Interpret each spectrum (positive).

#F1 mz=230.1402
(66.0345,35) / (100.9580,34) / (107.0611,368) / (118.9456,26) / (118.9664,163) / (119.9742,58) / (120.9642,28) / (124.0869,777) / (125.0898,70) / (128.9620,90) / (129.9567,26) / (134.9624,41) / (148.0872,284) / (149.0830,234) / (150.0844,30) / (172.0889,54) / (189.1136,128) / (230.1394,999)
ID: Best ion formula, uncertain: C12H16N5+. A better scan would help confirm this. Estimated probability 0.80. Observed at 12.2 min.

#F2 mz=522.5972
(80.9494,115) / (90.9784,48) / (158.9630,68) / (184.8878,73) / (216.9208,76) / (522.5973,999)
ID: Reads as inorganic or metal-containing ion. Estimated probability 0.80. Observed at 12.1 min.

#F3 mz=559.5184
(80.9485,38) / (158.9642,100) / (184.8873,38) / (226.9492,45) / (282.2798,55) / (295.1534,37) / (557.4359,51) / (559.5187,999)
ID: Reads as inorganic or metal-containing ion. A better scan would help confirm this. Estimated probability 0.78. Observed at 12.0 min.

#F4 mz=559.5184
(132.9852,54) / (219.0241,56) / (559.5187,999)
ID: Reads as inorganic or metal-containing ion. A better scan would help confirm this. Estimated probability 0.78. Observed at 11.4 min.

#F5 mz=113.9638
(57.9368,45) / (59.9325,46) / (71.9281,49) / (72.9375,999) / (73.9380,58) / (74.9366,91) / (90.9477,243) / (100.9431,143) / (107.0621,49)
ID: Reads as inorganic or metal-containing ion. Estimated probability 0.80. Observed at 12.3 min.

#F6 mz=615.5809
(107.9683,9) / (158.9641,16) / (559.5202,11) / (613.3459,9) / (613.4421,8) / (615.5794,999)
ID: The ion is C38H76N2NaO2+. Another ion of the same compound would help confirm this. Observed at 12.0 min.

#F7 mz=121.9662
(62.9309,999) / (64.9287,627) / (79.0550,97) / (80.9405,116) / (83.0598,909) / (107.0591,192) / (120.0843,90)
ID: Reads as inorganic or metal-containing ion. A better scan would help confirm this. Estimated probability 0.78. Observed at 12.2 min.

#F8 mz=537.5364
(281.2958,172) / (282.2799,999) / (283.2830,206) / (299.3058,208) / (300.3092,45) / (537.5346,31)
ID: Tentatively N-[2-(hexadecanoylamino)ethyl]hexadecanamide, CCCCCCCCCCCCCCCC(=O)NCCNC(=O)CCCCCCCCCCCCCCC or a related isomer (C34H68N2O2, [M+H]+). Likely class: Fatty Acyls. Estimated probability 0.68. Observed at 11.5 min.
Possible structures for C34H68N2O2 [M+H]+ (probability): N-[2-(hexadecanoylamino)ethyl]hexadecanamide, CCCCCCCCCCCCCCCC(=O)NCCNC(=O)CCCCCCCCCCCCCCC, p=68%; something else, p=32%

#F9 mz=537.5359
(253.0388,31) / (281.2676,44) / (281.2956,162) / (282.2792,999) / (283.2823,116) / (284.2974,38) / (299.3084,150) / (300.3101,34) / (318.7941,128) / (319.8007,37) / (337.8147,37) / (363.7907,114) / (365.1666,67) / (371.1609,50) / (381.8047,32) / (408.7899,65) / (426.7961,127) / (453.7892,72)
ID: Tentatively N-[2-(hexadecanoylamino)ethyl]hexadecanamide, CCCCCCCCCCCCCCCC(=O)NCCNC(=O)CCCCCCCCCCCCCCC or a related isomer (C34H68N2O2, [M+H]+). Likely class: Fatty Acyls. Estimated probability 0.64. Observed at 10.8 min.
Possible structures for C34H68N2O2 [M+H]+ (probability): N-[2-(hexadecanoylamino)ethyl]hexadecanamide, CCCCCCCCCCCCCCCC(=O)NCCNC(=O)CCCCCCCCCCCCCCC, p=64%; something else, p=36%

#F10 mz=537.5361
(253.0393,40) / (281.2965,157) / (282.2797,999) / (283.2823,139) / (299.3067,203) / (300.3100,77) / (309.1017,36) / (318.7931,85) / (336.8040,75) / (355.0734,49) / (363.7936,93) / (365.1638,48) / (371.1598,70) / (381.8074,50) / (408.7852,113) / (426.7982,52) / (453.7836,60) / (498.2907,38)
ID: Tentatively N-[2-(hexadecanoylamino)ethyl]hexadecanamide, CCCCCCCCCCCCCCCC(=O)NCCNC(=O)CCCCCCCCCCCCCCC or a related isomer (C34H68N2O2, [M+H]+). Likely class: Fatty Acyls. Estimated probability 0.65. Observed at 10.3 min.
Possible structures for C34H68N2O2 [M+H]+ (probability): N-[2-(hexadecanoylamino)ethyl]hexadecanamide, CCCCCCCCCCCCCCCC(=O)NCCNC(=O)CCCCCCCCCCCCCCC, p=65%; something else, p=35%

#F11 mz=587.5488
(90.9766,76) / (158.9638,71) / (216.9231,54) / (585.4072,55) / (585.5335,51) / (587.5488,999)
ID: Reads as inorganic or metal-containing ion. Estimated probability 0.80. Observed at 11.6 min.

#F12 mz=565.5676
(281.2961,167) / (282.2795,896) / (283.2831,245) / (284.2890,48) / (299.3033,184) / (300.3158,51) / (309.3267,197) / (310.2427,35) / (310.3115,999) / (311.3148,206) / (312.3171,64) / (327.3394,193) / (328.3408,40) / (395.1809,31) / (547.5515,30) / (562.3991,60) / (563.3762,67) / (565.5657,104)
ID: Best ion formula, uncertain: C36H73N2O2+. The call may need more than this one scan. Estimated probability 0.83. Observed at 10.5 min.
Possible structures for C36H72N2O2 [M+H]+ (probability): N-[2-(hexadecanoylamino)ethyl]octadecanamide, CCCCCCCCCCCCCCCCCC(=O)NCCNC(=O)CCCCCCCCCCCCCCC, p=11%; CCCCCCCCCCCCCCCC(=O)NCCN(CC)C(=O)CCCCCCCCCCCCCCC (in silico), p=5%; something else, p=84%

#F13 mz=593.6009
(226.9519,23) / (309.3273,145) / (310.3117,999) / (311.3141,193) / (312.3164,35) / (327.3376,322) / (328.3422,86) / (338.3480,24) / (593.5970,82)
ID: Best ion formula, uncertain: C38H77N2O2+. The call may need more than this one scan. Estimated probability 0.63. Observed at 12.1 min.
Possible structures for C38H76N2O2 [M+H]+ (probability): CCCCCCCCCCCCCCCCCC(=O)NCCNC(=O)CCCCCCCCCCCCCCCCC, p=39%; something else, p=61%

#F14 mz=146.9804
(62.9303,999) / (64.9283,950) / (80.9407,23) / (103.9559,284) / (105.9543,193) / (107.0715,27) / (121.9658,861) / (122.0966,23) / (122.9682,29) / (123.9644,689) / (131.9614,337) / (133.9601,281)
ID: Reads as inorganic or metal-containing ion. Estimated probability 0.80. Observed at 12.2 min.

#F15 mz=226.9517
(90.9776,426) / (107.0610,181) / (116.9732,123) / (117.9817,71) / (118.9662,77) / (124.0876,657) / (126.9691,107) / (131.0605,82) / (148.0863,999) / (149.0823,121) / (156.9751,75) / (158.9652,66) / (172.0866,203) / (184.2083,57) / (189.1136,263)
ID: Reads as inorganic or metal-containing ion. A better scan would help confirm this. Estimated probability 0.78. Observed at 12.2 min.

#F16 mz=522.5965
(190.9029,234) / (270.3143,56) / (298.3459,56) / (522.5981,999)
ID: The ion is C36H76N+. Observed at 10.1 min.

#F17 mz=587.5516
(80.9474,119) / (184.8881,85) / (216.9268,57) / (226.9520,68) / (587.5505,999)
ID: Reads as inorganic or metal-containing ion. Estimated probability 0.65. Observed at 12.0 min.

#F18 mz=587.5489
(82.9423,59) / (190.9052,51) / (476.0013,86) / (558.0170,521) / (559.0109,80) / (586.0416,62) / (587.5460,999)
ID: The ion is C36H72N2NaO2+. Another ion of the same compound would help confirm this. Observed at 10.5 min.

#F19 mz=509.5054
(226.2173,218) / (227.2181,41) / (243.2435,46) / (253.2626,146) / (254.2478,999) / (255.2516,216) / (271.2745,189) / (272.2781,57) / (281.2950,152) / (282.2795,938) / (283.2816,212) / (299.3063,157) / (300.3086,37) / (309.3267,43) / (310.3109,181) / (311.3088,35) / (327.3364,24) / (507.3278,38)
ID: Tentatively N-[2-(tetradecanoylamino)ethyl]hexadecanamide, CCCCCCCCCCCCCCCC(=O)NCCNC(=O)CCCCCCCCCCCCC or a related isomer (C32H64N2O2, [M+H]+). Estimated probability 0.50. Observed at 10.7 min.
Possible structures for C32H64N2O2 [M+H]+ (probability): N-[2-(tetradecanoylamino)ethyl]hexadecanamide, CCCCCCCCCCCCCCCC(=O)NCCNC(=O)CCCCCCCCCCCCC, p=50%; something else, p=50%

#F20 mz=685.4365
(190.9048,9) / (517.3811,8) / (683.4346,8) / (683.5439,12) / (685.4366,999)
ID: The ion is C42H63NaO4P+. Another ion of the same compound would help confirm this. Observed at 11.3 min.

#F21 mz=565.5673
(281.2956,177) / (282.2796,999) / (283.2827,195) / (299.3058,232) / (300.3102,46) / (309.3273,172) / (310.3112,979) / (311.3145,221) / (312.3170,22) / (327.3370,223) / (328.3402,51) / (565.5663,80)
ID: Likely N-[2-(hexadecanoylamino)ethyl]octadecanamide, CCCCCCCCCCCCCCCCCC(=O)NCCNC(=O)CCCCCCCCCCCCCCC or a close isomer (C36H72N2O2, [M+H]+). Likely class: Fatty Acyls. Estimated probability 0.73. Observed at 10.0 min.
Possible structures for C36H72N2O2 [M+H]+ (probability): N-[2-(hexadecanoylamino)ethyl]octadecanamide, CCCCCCCCCCCCCCCCCC(=O)NCCNC(=O)CCCCCCCCCCCCCCC, p=73%; something else, p=27%

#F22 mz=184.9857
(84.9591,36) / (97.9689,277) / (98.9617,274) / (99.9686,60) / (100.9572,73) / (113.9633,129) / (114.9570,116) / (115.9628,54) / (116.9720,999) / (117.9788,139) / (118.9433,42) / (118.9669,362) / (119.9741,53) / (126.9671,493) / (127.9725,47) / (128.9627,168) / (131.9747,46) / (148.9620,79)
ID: Reads as inorganic or metal-containing ion. Estimated probability 0.80. Observed at 12.3 min.

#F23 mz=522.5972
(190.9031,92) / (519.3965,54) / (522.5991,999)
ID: Best ion formula, uncertain: C36H76N+. Observed at 11.4 min.

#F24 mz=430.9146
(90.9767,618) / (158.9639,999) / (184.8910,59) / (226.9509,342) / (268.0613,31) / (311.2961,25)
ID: Probably not a sample metabolite as such: salt cluster ion, C6H6O12Na7+. Estimated probability 0.84. Observed at 12.2 min.

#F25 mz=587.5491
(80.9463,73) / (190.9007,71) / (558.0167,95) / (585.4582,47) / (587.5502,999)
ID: Reads as inorganic or metal-containing ion. A better scan would help confirm this. Estimated probability 0.78. Observed at 11.1 min.

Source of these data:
Organism: Acinonyx jubatus
Acquired on: maXis
Preparation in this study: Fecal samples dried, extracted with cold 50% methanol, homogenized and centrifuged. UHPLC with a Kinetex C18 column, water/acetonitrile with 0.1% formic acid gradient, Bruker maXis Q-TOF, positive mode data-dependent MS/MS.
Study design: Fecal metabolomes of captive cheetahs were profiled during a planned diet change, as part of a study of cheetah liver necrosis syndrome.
Extract: 50% methanol
Method: C18 UHPLC, maXis Q-TOF, positive mode
Material: feces
Treatment: diet transition phase 2
Dataset: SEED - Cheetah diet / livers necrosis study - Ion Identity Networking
Keywords: cheetah, liver, diet, food, fecal
